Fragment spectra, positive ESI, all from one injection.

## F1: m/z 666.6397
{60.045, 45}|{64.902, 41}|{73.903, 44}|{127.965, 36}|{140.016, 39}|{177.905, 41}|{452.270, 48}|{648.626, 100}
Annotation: Likely the lipid Cer 42:1;O3 (C42H83NO4, [M+H]+). Much of the strong signal is not assigned to this ion.

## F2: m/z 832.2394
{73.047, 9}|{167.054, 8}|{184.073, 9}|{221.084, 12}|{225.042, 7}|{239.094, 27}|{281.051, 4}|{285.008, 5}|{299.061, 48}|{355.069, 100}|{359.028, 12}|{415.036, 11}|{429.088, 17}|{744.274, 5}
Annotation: Reads as siloxane background ion. (p = 0.95).

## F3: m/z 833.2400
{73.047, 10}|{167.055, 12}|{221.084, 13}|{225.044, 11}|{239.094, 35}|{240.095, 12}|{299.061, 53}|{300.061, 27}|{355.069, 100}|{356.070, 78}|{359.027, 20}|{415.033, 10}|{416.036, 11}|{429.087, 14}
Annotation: Reads as siloxane background ion. (p = 0.95).

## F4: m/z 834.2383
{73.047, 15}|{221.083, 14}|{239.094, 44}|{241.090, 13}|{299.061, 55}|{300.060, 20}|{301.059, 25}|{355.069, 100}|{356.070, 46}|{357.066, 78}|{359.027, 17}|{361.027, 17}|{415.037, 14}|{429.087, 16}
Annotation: Reads as siloxane background ion. (p = 0.95).

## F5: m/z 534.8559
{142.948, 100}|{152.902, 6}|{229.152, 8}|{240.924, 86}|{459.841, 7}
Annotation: Reads as inorganic or metal-containing ion. (p = 0.65).

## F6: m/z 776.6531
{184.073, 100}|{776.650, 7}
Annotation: Likely formula C44H90NO7P ([M+H]+, ion C44H91NO7P+). A better scan would help confirm this. (p = 0.92).
Assigned peaks: 184.073 = C5H15NO4P+ | 776.650 = precursor

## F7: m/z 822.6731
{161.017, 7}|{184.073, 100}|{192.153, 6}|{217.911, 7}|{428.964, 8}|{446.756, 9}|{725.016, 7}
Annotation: Likely the lipid PE O-44:3 (C49H94NO7P, [M+H-H2O]+). (p = 0.72).
Assigned peaks: 184.073 = C5H15NO4P+

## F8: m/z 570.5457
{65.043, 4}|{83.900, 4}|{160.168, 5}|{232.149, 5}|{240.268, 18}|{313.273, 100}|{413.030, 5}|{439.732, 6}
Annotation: Best ion formula, uncertain: C35H72NO4+.
Assigned peaks: 240.268 = C16H34N+ | 313.273 = C19H37O3+

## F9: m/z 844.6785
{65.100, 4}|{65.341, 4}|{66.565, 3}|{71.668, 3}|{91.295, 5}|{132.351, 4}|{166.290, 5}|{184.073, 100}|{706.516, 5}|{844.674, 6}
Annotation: Likely formula C48H94NO8P ([M+H]+, ion C48H95NO8P+). A better scan would help confirm this. (p = 0.84).
Assigned peaks: 184.073 = C5H15NO4P+ | 844.674 = precursor

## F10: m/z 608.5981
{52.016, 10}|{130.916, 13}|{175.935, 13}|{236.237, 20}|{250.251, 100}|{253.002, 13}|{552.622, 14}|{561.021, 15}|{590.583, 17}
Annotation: Likely the lipid Cer 39:1;O2 (C39H77NO3, [M+H]+). (p = 0.80).
Assigned peaks: 236.237 = C16H30N+ | 250.251 = C17H32N+ | 590.583 = C39H76NO2+ (loss of H2O)

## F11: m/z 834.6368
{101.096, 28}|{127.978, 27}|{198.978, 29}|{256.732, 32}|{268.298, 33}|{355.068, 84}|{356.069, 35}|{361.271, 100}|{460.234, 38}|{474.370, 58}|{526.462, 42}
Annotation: Best ion formula, uncertain: C49H89NO7P+.

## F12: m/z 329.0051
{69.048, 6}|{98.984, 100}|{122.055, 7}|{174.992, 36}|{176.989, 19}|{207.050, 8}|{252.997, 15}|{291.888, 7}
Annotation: Best ion formula, uncertain: C9H19Cl3O4P+. What was isolated is the M+2 isotope of that ion. (p = 0.76).

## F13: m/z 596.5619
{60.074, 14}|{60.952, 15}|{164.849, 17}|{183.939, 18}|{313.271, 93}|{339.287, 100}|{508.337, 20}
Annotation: Best ion formula, uncertain: C37H74NO4+.
Assigned peaks: 313.271 = C19H37O3+ | 339.287 = C21H39O3+

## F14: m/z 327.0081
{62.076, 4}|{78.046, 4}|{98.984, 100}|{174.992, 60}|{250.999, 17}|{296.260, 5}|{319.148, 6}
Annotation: Best ion formula, uncertain: C9H19Cl3O4P+. (p = 0.80).
Candidates for C9H18Cl3O4P [M+H]+, with the chance of each: Tris(2-chloropropyl) phosphate, CC(Cl)COP(=O)(OCC(C)Cl)OCC(C)Cl: 0.39 | Tris(1-chloro-2-propyl)phosphate, CC(CCl)OP(=O)(OC(C)CCl)OC(C)CCl: 0.17 | bis(1-chloropropan-2-yl) 2-chloropropyl phosphate, CC(Cl)COP(=O)(OC(C)CCl)OC(C)CCl: 0.06 | 1-chloropropan-2-yl bis(2-chloropropyl) phosphate, CC(Cl)COP(=O)(OCC(C)Cl)OC(C)CCl: 0.04 | Tris(3-chloropropyl) phosphate, O=P(OCCCCl)(OCCCCl)OCCCCl: 0.04 | none of these: 0.30

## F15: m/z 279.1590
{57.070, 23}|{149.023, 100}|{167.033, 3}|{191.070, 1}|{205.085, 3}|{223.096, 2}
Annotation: [M+H]+ of C16H22O4; a weak lead is Dibutyl phthalate, CCCCOC(=O)c1ccccc1C(=O)OCCCC or something close to it. (p = 0.55).
Assigned peaks: 57.070 = C4H9+ | 149.023 = C8H5O3+ (loss of C8H18O)
Candidates for C16H22O4 [M+H]+, with the chance of each: Dibutyl phthalate, CCCCOC(=O)c1ccccc1C(=O)OCCCC: 0.55 | Diisobutyl phthalate, CC(C)COC(=O)c1ccccc1C(=O)OCC(C)C: 0.11 | none of these: 0.34

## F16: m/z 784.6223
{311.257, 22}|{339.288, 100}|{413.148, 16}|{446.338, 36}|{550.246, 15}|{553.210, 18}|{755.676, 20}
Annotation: Best ion formula, uncertain: C45H87NO7P+. Likely class: Glycerophospholipids. (p = 0.84).
Assigned peaks: 311.257 = C19H35O3+ | 339.288 = C21H39O3+ | 446.338 = C24H49NO4P+

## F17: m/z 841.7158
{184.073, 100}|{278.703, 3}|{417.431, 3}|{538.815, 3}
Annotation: Tentatively the lipid SM 44:2;O2 (C49H97N2O6P, [M+H]+). (p = 0.54).
Assigned peaks: 184.073 = C5H15NO4P+

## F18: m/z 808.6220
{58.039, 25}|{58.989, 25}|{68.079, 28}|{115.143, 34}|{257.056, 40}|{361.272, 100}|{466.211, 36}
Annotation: Best ion formula, uncertain: C47H87NO7P+. Much of the strong signal is not assigned to this ion.

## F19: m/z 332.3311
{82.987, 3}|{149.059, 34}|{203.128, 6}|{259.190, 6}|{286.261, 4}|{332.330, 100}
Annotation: Best ion formula, uncertain: C23H42N+.

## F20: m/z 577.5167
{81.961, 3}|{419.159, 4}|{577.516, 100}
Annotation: Composition C35H70NaO4+; not identified further. Another ion of the same compound would help confirm this.

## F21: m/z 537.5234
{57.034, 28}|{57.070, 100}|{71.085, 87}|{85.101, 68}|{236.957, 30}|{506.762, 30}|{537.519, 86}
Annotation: Best ion formula, uncertain: C35H69O3+. (p = 0.60).
Assigned peaks: 57.034 = C3H5O+ | 57.070 = C4H9+ | 71.085 = C5H11+ | 85.101 = C6H13+ | 537.519 = precursor

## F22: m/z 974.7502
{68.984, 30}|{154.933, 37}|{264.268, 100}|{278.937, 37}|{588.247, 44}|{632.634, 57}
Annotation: Likely the lipid Hex2Cer 42:1;O2 (C54H103NO13, [M+H]+). (p = 0.80).
Assigned peaks: 264.268 = C18H34N+ | 632.634 = C42H82NO2+

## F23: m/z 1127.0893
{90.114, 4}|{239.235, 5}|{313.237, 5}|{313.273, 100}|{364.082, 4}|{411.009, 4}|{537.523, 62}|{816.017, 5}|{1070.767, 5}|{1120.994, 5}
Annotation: Best ion formula, uncertain: C70H144NO8+.
Assigned peaks: 239.235 = C16H31O+ | 313.237 = C18H33O4+ | 313.273 = C19H37O3+

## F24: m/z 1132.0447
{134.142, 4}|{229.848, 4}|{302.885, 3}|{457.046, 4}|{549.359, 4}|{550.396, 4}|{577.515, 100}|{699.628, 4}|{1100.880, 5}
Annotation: Composition C70H140NaO8+; not identified further. Another ion of the same compound would help confirm this. Much of the strong signal is not assigned to this ion.

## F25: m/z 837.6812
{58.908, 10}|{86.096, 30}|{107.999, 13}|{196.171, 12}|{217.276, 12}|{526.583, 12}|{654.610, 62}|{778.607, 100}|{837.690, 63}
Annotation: Neutral losses: C3H9N to 778.607.

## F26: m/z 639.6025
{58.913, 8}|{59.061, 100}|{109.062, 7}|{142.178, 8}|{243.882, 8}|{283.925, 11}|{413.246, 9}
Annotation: Candidate ion formulas, none certain: C39H79N2O4+ 0.26.

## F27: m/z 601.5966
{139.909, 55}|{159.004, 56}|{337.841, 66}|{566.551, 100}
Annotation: Reads as inorganic or metal-containing ion. (p = 0.65).

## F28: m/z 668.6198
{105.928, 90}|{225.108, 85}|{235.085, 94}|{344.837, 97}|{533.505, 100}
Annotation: Reads as inorganic or metal-containing ion. (p = 0.65).

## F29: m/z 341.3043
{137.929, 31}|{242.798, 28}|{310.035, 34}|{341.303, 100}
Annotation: Best ion formula, uncertain: C21H41O3+. May be an in-source fragment.

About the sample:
Organism: Homo sapiens
Instrument: Thermo Q Exactive Orbitrap
Genotype: THEM6 overexpression
Strain: CWR22res
Material: prostate cancer cells
Extract: butanol-methanol 1:1
Run details: chromatography: Reversed phase; Acquity CSH C18 (100 x 2.1mm, 1.7um); condition: CWR22res_T6_OE
Study: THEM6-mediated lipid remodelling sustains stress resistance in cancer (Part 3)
